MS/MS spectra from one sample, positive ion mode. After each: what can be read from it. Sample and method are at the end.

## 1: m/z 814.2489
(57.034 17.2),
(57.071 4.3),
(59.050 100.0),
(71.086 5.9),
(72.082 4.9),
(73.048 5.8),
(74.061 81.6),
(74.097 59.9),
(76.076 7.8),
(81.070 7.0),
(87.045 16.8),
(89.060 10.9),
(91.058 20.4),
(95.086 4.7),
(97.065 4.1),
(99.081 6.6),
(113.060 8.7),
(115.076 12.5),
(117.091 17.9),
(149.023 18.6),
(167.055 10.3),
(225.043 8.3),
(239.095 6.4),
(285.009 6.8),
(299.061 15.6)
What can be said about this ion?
Fragments with one fitting formula: 89.060 C4H9O2+, 87.045 C4H7O2+, 81.070 C6H9+, 76.076 C3H10NO+, 74.097 C4H12N+, 74.061 C3H8NO+, 71.086 C5H11+, 59.050 C3H7O+, 57.034 C3H5O+. Formula: undetermined. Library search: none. Retention 57.9 min.

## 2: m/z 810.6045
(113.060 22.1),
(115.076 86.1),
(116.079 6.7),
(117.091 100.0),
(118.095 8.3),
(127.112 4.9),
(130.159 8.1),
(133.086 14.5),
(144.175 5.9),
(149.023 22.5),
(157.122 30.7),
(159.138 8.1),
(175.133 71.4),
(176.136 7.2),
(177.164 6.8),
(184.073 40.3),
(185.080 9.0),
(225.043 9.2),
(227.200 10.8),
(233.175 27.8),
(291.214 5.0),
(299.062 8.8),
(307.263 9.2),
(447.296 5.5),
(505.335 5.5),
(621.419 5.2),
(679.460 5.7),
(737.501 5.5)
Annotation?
Fragments with one fitting formula: 144.175 C9H22N+, 130.159 C8H20N+. Formula: undetermined. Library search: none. Retention 57.9 min.

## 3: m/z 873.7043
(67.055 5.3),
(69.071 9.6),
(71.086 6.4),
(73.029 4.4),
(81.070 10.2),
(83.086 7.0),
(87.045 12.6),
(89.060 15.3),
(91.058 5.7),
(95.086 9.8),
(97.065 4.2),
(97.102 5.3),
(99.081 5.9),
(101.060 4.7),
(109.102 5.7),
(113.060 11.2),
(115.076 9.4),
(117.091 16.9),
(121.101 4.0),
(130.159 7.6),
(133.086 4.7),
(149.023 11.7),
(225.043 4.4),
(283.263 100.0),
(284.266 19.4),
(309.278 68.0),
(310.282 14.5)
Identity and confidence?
Fragments with one fitting formula: 130.159 C8H20N+, 97.102 C7H13+, 89.060 C4H9O2+, 87.045 C4H7O2+, 83.086 C6H11+, 81.070 C6H9+, 71.086 C5H11+, 69.071 C5H9+, 67.055 C5H7+. Formula: undetermined. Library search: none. Retention 57.9 min.

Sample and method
Organism or sample type: Theonella swinhoei
Instrument: Q Exactive
Run details: strain: yellow chemotype
Data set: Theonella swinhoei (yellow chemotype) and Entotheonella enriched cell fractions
